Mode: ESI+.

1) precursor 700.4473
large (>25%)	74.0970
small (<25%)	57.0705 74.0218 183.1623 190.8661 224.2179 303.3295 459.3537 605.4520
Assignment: By mass alone: 74.0970 C4H12N+. Candidate ion formulas, none certain: C33H66NO14+ (53% of fragment height). tR 10.7 min.

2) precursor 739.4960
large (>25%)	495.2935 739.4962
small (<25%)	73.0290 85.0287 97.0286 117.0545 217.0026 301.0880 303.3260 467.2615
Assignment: By mass alone: 117.0545 C5H9O3+, 97.0286 C5H5O2+, 85.0287 C4H5O2+, 73.0290 C3H5O2+. tR 13.9 min.

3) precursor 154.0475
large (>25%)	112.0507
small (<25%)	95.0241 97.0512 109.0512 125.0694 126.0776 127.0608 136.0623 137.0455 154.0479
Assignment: By mass alone: 112.0507 C4H6N3O+, 109.0512 C4H5N4+, 97.0512 C3H5N4+, 95.0241 C4H3N2O+. tR 0.9 min.

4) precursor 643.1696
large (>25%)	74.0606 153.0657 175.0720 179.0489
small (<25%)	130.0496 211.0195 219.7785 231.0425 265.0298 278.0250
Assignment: By mass alone: 74.0606 C3H8NO+. tR 1.2 min.

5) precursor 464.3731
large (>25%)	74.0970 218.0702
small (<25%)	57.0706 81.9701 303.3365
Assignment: Tentative composition C28H50NO4+. (p = 0.87). tR 13.5 min.
Peak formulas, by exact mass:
  74.0970 C4H12N+
  57.0706 C4H9+

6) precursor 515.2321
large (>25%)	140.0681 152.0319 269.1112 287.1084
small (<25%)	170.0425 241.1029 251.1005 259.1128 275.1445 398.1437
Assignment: Tentatively gamma-glutamylvaline, CC(C)C(NC(=O)CCC(N)C(=O)O)C(=O)O (C10H18N2O5, [2M+Na]+). Likely class: Carboxylic acids and derivatives. This ion alone may not settle the call. (p = 0.63). tR 1.4 min.
Peak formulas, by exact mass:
  398.1437 C16H25NNaO9+
  287.1084 C8H19N2O9+
  269.1112 C10H18N2NaO5+
  251.1005 C10H16N2NaO4+
  241.1029 C7H17N2O7+
  170.0425 C5H9NNaO4+
  152.0319 C5H7NNaO3+
  140.0681 C5H11NNaO2+

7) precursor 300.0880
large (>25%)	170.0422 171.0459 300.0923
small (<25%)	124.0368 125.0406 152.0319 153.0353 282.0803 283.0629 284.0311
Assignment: The ion is C10H16N2NaO7+. What was isolated is the M+1 isotope of that ion. tR 1.0 min.

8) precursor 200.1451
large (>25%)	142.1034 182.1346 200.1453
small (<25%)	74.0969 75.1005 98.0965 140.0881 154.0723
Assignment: Precursor loses H2O to 182.1346. By mass alone: 98.0965 C6H12N+. tR 1.5 min.

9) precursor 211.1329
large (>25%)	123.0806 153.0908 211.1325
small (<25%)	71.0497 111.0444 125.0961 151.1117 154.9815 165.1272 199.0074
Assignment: C12H19O3+; most likely C12H18O3 as [M+H]+. No structure assigned. (p = 0.80). tR 7.9 min.
Peak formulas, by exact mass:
  211.1325 C12H19O3+ precursor
  165.1272 C11H17O+ loss of CH2O2
  153.0908 C9H13O2+ loss of C3H6O
  151.1117 C10H15O+ loss of C2H4O2
  125.0961 C8H13O+ loss of C4H6O2
  123.0806 C8H11O+ loss of C4H8O2
  111.0444 C6H7O2+
  71.0497 C4H7O+

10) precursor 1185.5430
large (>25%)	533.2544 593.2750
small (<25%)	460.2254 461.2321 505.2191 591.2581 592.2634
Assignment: Tentative composition C70H73N8O10+. Much of the strong signal is not assigned to this ion. tR 12.8 min.

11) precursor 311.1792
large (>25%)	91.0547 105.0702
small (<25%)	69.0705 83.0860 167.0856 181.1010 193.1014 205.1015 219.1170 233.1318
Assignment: Candidate ion formulas, none certain: C24H23+ (73% of fragment height). Under C24H23+: assigned ions: 219.1170 C17H15+, 205.1015 C16H13+, 193.1014 C15H13+, 181.1010 C14H13+, 167.0856 C13H11+, 105.0702 C8H9+, 91.0547 C7H7+, 83.0860 C6H11+, 69.0705 C5H9+. tR 12.1 min.

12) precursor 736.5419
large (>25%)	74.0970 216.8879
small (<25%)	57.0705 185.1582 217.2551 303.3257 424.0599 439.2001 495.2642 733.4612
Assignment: By mass alone: 74.0970 C4H12N+, 57.0705 C4H9+. tR 12.6 min.

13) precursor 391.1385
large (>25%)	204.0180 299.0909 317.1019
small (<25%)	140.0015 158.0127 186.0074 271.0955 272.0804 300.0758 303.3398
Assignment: Precursor loses C3H9NO2 to 300.0758. tR 2.5 min.

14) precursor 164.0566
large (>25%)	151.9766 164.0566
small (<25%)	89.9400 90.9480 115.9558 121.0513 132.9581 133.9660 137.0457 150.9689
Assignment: The ion is C6H6N5O+. This ion alone may not settle the call. tR 1.3 min.

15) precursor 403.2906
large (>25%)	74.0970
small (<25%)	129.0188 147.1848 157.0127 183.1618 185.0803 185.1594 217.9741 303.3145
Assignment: By mass alone: 129.0188 C5H5O4+, 74.0970 C4H12N+. tR 12.1 min.

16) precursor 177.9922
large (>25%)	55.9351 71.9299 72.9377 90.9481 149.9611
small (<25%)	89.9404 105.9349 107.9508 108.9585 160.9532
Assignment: Reads as inorganic or metal-containing ion. (p = 0.80). tR 15.7 min.

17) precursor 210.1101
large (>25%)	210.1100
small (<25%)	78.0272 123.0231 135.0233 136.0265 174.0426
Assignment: The ion is C9H17NNaO3+. This ion alone may not settle the call. tR 4.7 min.

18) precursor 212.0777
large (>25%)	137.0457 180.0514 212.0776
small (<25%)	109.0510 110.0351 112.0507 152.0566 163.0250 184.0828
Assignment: C7H10N5O3+; most likely C7H9N5O3 as [M+H]+. No structure assigned. A better scan would help confirm this. (p = 0.92). tR 1.2 min.
Peak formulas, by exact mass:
  212.0776 C7H10N5O3+ precursor
  184.0828 C6H10N5O2+ loss of CO
  180.0514 C6H6N5O2+ loss of CH4O
  152.0566 C5H6N5O+ loss of C2H4O2
  137.0457 C5H5N4O+ loss of C2H5NO2
  112.0507 C4H6N3O+

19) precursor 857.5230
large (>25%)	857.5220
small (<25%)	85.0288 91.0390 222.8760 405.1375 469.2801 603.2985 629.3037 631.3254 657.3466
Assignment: By mass alone: 91.0390 C3H7O3+, 85.0288 C4H5O2+. tR 13.3 min.

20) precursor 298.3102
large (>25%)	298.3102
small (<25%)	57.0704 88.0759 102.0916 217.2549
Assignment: C19H40NO+; most likely C19H39NO as [M+H]+. No structure assigned. (p = 0.89). tR 13.4 min.
Peak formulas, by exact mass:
  298.3102 C19H40NO+ precursor
  102.0916 C5H12NO+
  88.0759 C4H10NO+
  57.0704 C4H9+

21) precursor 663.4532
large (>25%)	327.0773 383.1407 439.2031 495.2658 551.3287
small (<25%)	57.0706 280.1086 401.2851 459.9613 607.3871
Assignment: Likely Tris(2,4-di-tert-butylphenyl)phosphate, CC(C)(C)c1ccc(OP(=O)(Oc2ccc(C(C)(C)C)cc2C(C)(C)C)Oc2ccc(C(C)(C)C)cc2C(C)(C)C)c(C(C)(C)C)c1 or a close isomer (C42H63O4P, [M+H]+). Likely class: Organic phosphoric acids and derivatives. (p = 0.78). tR 12.2 min.
Peak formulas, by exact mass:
  551.3287 C34H48O4P+
  495.2658 C30H40O4P+
  439.2031 C26H32O4P+
  401.2851 C29H37O+
  383.1407 C22H24O4P+
  57.0706 C4H9+
Candidates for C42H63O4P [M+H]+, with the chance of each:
  Tris(2,4-di-tert-butylphenyl)phosphate, CC(C)(C)c1ccc(OP(=O)(Oc2ccc(C(C)(C)C)cc2C(C)(C)C)Oc2ccc(C(C)(C)C)cc2C(C)(C)C)c(C(C)(C)C)c1 (0.30)
  tris(3,5-ditert-butylphenyl) phosphate, CC(C)(C)c1cc(OP(=O)(Oc2cc(C(C)(C)C)cc(C(C)(C)C)c2)Oc2cc(C(C)(C)C)cc(C(C)(C)C)c2)cc(C(C)(C)C)c1 (0.05)
  tris[2-(2,4,4-trimethylpentan-2-yl)phenyl] phosphate, CC(C)(C)CC(C)(C)c1ccccc1OP(=O)(Oc1ccccc1C(C)(C)CC(C)(C)C)Oc1ccccc1C(C)(C)CC(C)(C)C (0.05)
  other (0.60)

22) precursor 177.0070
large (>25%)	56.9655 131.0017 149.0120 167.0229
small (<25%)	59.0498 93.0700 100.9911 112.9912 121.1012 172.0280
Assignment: Probably not a sample metabolite as such: calcium adduct ion, CaC4H9O5+. (p = 0.97). tR 12.0 min.

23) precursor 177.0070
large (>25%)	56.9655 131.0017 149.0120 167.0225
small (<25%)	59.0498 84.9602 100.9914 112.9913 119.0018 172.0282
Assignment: Probably not a sample metabolite as such: calcium adduct ion, CaC4H9O5+. (p = 0.97). tR 14.9 min.

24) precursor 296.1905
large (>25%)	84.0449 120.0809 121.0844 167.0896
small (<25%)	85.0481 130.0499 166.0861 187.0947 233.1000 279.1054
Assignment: By mass alone: 120.0809 C8H10N+, 84.0449 C4H6NO+. tR 3.3 min.

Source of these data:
Organism: Synechococcus elongatus
Instrument: Q Exactive HF
Preparation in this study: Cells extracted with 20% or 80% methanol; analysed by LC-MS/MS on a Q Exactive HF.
Sample: extract: 80% methanol; strain: PCC 7942; genotype: cutA knockout
Dataset: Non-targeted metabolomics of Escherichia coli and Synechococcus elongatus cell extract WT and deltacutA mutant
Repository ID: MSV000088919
